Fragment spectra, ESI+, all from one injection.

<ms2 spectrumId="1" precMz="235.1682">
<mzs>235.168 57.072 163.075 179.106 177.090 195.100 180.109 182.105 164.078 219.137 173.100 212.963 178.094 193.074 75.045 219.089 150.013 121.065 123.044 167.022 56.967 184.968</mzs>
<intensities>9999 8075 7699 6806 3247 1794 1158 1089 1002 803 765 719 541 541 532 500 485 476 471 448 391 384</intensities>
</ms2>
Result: C15H23O2+; most likely C15H22O2 as [M+H]+. No structure assigned. Estimated probability 0.94. tR 8.8 min.
Chance of each structure for C15H22O2 [M+H]+: 3,5-Ditert-butyl-4-hydroxybenzaldehyde, CC(C)(C)c1cc(C=O)cc(C(C)(C)C)c1O, p=14% | 3,5-Di-tert-butylsalicylaldehyde, CC(C)(C)c1cc(C=O)c(O)c(C(C)(C)C)c1, p=11% | 3,5-Di-tert-butylbenzoic acid, CC(C)(C)c1cc(C(=O)O)cc(C(C)(C)C)c1, p=8% | none of these, p=67%
Peak assignments: m/z 235.168 C15H23O2+ precursor | m/z 219.137 C14H19O2+ | m/z 179.106 C11H15O2+ | m/z 177.090 C11H13O2+ | m/z 163.075 C10H11O2+ | m/z 123.044 C7H7O2+ | m/z 121.065 C8H9O+ | m/z 75.045 C3H7O2+

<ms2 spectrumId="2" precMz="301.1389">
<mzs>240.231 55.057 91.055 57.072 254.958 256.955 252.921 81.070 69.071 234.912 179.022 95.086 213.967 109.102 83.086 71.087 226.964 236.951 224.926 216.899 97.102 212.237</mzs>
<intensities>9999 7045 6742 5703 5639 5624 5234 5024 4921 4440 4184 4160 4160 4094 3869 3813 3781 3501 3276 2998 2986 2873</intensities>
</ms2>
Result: Tentative composition C16H22NaO4+. A better scan would help confirm this. Some main peaks are unassigned, so the spectrum may be mixed. tR 9.0 min.

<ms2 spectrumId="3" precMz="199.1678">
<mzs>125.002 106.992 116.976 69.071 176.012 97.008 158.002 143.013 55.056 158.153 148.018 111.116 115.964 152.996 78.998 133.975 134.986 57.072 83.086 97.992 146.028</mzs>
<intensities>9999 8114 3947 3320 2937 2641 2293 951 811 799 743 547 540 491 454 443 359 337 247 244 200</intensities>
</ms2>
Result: C12H23O2+; most likely C12H22O2 as [M+H]+. No structure assigned. Some main peaks are unassigned, so the spectrum may be mixed. tR 9.3 min.

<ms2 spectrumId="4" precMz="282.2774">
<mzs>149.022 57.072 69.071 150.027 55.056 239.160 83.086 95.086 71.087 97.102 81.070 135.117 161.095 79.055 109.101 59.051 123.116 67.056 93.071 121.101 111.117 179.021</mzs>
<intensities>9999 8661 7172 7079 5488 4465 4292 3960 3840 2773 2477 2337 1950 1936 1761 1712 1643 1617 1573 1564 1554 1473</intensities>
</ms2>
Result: Composition C18H36NO+; not identified further. Some main peaks are unassigned, so the spectrum may be mixed. tR 9.8 min.

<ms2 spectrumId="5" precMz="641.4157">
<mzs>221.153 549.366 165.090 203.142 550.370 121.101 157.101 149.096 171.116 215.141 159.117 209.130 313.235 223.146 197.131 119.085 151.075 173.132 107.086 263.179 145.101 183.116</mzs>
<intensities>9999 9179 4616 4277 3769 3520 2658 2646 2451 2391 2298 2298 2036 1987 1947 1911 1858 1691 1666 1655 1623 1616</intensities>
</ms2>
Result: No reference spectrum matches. No formula scored well. Fragments with one fitting formula: 159.117 C12H15+, 119.085 C9H11+, 107.086 C8H11+. tR 8.6 min.

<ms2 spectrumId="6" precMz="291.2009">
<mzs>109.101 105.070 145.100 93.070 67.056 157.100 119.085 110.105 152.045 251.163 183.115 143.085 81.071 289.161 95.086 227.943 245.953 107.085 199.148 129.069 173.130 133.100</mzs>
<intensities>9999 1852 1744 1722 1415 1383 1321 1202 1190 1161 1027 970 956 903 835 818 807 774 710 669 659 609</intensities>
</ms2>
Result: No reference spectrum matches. No formula scored well. Fragments with one fitting formula: 81.071 C6H9+. tR 10.0 min.

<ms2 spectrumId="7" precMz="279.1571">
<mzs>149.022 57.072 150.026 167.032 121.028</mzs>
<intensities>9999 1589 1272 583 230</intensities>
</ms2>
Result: Tentatively Dibutyl phthalate, CCCCOC(=O)c1ccccc1C(=O)OCCCC or a related isomer (C16H22O4, [M+H]+). Class: Benzene and substituted derivatives. Estimated probability 0.55. tR 9.1 min.
Chance of each structure for C16H22O4 [M+H]+: Dibutyl phthalate, CCCCOC(=O)c1ccccc1C(=O)OCCCC, p=55% | Diisobutyl phthalate, CC(C)COC(=O)c1ccccc1C(=O)OCC(C)C, p=11% | none of these, p=34%
Peak assignments: m/z 149.022 C8H5O3+

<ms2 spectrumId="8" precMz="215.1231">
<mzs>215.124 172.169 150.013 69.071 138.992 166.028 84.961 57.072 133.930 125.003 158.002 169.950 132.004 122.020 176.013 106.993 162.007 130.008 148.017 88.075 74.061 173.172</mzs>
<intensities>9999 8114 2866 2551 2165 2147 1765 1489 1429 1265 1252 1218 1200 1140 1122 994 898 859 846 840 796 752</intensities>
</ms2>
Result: Tentative composition C9H20NaO4+. Some main peaks are unassigned, so the spectrum may be mixed. tR 9.8 min.

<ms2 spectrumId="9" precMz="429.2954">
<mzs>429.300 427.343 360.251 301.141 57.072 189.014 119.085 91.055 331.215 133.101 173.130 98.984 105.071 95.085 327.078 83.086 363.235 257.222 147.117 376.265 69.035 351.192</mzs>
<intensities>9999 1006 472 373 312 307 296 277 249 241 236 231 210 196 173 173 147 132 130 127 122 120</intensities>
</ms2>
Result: Composition C25H42NaO4+; not identified further. This ion alone may not settle the call. tR 10.1 min.

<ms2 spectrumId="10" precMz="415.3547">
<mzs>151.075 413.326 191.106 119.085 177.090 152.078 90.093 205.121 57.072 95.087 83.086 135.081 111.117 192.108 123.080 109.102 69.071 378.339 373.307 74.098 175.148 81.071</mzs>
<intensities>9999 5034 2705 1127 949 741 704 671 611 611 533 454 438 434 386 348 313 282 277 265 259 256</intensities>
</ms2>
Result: Tentative composition C28H47O2+. Class: Prenol lipids. Estimated probability 0.83. tR 10.3 min.
Chance of each structure for C28H46O2 [M+H]+: dehydro-gamma-tocopherol, Cc1c(O)cc2c(c1C)OC(C)(CCCC(C)CCCC(C)CCCC(C)C)C=C2, p=14% | CC(=CCC1=C(C)C(=O)C(C)=CC1=O)CCCC(C)CCCC(C)CCCC(C)C, p=8% | CC(=CCC1=C(C)C(=O)C=C(C)C1=O)CCCC(C)CCCC(C)CCCC(C)C, p=8% | CC(=CCCC1(C)CCc2cc(O)c(C)c(C)c2O1)CCCC(C)CCCC(C)C, p=8% | CC(C)=CCCC(C)CCCC(C)CCCC1(C)CCc2cc(O)c(C)c(C)c2O1, p=6% | none of these, p=56%
Peak assignments: m/z 205.121 C13H17O2+ | m/z 191.106 C12H15O2+ | m/z 177.090 C11H13O2+ | m/z 151.075 C9H11O2+ | m/z 135.081 C9H11O+ | m/z 119.085 C9H11+ | m/z 111.117 C8H15+ | m/z 95.087 C7H11+ | m/z 83.086 C6H11+

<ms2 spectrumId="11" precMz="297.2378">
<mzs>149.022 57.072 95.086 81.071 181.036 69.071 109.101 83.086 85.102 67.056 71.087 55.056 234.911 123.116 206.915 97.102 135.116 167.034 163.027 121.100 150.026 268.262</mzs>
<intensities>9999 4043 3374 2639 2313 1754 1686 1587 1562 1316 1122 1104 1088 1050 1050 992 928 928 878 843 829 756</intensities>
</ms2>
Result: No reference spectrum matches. No formula scored well. Fragments with one fitting formula: 109.101 C8H13+, 97.102 C7H13+, 95.086 C7H11+, 85.102 C6H13+, 83.086 C6H11+, 81.071 C6H9+, 69.071 C5H9+. tR 9.2 min.

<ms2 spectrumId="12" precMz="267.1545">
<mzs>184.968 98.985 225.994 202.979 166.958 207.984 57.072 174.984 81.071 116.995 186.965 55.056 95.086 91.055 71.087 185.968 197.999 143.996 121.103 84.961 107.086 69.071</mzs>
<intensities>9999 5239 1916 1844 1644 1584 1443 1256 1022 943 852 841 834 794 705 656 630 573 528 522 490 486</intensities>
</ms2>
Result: Composition C13H24NaO4+; not identified further. This ion alone may not settle the call. Some main peaks are unassigned, so the spectrum may be mixed. tR 8.7 min.

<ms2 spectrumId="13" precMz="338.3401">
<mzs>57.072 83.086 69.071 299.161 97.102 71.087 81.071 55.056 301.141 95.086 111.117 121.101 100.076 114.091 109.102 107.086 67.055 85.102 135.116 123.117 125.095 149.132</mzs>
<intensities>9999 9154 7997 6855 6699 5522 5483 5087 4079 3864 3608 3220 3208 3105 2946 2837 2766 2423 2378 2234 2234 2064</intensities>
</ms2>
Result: Composition C22H44NO+; not identified further. Estimated probability 1.00. tR 9.7 min.
Peak assignments: m/z 149.132 C11H17+ | m/z 135.116 C10H15+ | m/z 125.095 C8H13O+ | m/z 123.117 C9H15+ | m/z 121.101 C9H13+ | m/z 114.091 C6H12NO+ | m/z 111.117 C8H15+ | m/z 109.102 C8H13+ | m/z 107.086 C8H11+ | m/z 100.076 C5H10NO+ | m/z 97.102 C7H13+ | m/z 95.086 C7H11+ | m/z 85.102 C6H13+ | m/z 83.086 C6H11+ | m/z 81.071 C6H9+ | m/z 67.055 C5H7+

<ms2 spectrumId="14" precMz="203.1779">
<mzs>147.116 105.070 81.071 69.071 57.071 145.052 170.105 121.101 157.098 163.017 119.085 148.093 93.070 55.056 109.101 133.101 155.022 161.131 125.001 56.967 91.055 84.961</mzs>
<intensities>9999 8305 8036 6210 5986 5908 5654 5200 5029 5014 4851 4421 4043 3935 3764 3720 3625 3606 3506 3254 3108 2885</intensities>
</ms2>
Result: Composition C15H23+; not identified further. Some main peaks are unassigned, so the spectrum may be mixed. tR 8.5 min.

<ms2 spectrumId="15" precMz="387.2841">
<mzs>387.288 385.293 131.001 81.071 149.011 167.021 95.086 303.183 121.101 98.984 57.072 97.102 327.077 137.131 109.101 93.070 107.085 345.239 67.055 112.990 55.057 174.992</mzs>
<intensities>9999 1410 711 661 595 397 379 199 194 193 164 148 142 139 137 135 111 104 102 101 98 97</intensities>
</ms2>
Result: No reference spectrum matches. No formula scored well. Fragments with one fitting formula: 109.101 C8H13+, 107.085 C8H11+, 97.102 C7H13+, 95.086 C7H11+, 93.070 C7H9+, 81.071 C6H9+, 67.055 C5H7+. tR 9.5 min.

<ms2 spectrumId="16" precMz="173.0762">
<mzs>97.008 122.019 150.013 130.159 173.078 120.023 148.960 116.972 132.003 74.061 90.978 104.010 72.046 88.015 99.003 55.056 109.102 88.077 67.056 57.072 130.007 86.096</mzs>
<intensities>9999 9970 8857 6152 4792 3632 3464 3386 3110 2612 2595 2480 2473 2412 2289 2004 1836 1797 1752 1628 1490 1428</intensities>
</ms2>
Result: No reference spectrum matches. No formula scored well. Fragments with one fitting formula: 74.061 C3H8NO+. tR 10.0 min.

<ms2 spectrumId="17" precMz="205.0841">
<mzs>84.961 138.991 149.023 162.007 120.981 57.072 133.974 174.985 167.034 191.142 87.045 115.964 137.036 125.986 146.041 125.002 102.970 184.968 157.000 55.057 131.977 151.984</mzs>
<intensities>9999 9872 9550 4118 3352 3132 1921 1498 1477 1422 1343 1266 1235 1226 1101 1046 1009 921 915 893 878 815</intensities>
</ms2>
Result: Tentative composition C12H13O3+. Some main peaks are unassigned, so the spectrum may be mixed. tR 9.2 min.

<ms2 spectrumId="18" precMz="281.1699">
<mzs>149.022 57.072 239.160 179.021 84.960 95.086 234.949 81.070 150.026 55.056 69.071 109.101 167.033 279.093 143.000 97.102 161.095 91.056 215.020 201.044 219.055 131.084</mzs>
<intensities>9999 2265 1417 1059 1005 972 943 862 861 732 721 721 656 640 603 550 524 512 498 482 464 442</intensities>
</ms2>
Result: Tentative composition C14H26NaO4+. This ion alone may not settle the call. tR 9.0 min.

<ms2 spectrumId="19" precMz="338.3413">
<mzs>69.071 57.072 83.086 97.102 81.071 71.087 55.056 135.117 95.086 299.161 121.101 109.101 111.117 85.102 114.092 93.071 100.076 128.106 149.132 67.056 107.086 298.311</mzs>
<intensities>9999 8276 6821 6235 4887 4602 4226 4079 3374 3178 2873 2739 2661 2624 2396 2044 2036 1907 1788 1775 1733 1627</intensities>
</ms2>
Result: Likely the lipid FA 22:1 amide (C22H43NO, [M+H]+). Estimated probability 0.83. tR 10.3 min.
Peak assignments: m/z 298.311 C19H40NO+ | m/z 149.132 C11H17+ | m/z 135.117 C10H15+ | m/z 128.106 C7H14NO+ | m/z 121.101 C9H13+ | m/z 114.092 C6H12NO+ | m/z 111.117 C8H15+ | m/z 109.101 C8H13+ | m/z 107.086 C8H11+ | m/z 100.076 C5H10NO+ | m/z 97.102 C7H13+ | m/z 95.086 C7H11+ | m/z 93.071 C7H9+ | m/z 85.102 C6H13+ | m/z 83.086 C6H11+ | m/z 81.071 C6H9+ | m/z 71.087 C5H11+ | m/z 69.071 C5H9+

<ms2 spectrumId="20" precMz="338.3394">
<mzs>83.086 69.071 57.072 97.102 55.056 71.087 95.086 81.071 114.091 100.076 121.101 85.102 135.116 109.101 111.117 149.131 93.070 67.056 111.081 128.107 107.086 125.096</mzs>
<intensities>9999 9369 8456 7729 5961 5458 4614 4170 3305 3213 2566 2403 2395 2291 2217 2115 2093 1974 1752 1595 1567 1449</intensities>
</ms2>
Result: C22H44NO+; most likely C22H43NO as [M+H]+. No structure assigned. Class: Fatty Acyls. Estimated probability 0.91. tR 10.7 min.
Peak assignments: m/z 149.131 C11H17+ | m/z 135.116 C10H15+ | m/z 128.107 C7H14NO+ | m/z 125.096 C8H13O+ | m/z 121.101 C9H13+ | m/z 114.091 C6H12NO+ | m/z 111.117 C8H15+ | m/z 111.081 C7H11O+ | m/z 109.101 C8H13+ | m/z 107.086 C8H11+ | m/z 100.076 C5H10NO+ | m/z 97.102 C7H13+ | m/z 95.086 C7H11+ | m/z 93.070 C7H9+ | m/z 85.102 C6H13+ | m/z 83.086 C6H11+ | m/z 81.071 C6H9+ | m/z 71.087 C5H11+

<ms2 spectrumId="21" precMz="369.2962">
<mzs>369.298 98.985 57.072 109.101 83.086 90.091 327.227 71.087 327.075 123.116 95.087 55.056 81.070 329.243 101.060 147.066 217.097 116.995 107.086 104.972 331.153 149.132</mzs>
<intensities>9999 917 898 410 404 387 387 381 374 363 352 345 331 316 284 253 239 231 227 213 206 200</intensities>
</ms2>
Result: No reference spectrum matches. No formula scored well. Fragments with one fitting formula: 107.086 C8H11+, 90.091 C4H12NO+, 83.086 C6H11+, 81.070 C6H9+, 55.056 C4H7+. tR 9.8 min.

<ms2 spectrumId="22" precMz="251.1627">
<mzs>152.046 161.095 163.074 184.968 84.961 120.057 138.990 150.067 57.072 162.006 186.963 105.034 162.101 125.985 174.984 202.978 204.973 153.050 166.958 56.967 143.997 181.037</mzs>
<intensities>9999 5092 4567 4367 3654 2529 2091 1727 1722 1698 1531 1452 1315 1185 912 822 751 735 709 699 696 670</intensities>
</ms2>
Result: C15H23O3+; most likely C15H22O3 as [M+H]+. No structure assigned. Estimated probability 0.86. tR 8.9 min.
Peak assignments: m/z 163.074 C10H11O2+ | m/z 161.095 C11H13O+ | m/z 105.034 C7H5O+

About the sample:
Species: Taonia atomaria
Instrument: LCMS-qTOF
Preparation in this study: Algal surface extracted for 5 s in methanol; analysed by LC-qTOF mass spectrometry.
Material: algal surface extract
Extract: methanol, 5 s surface dip
Title: Taonia atomaria EMPREINTES project
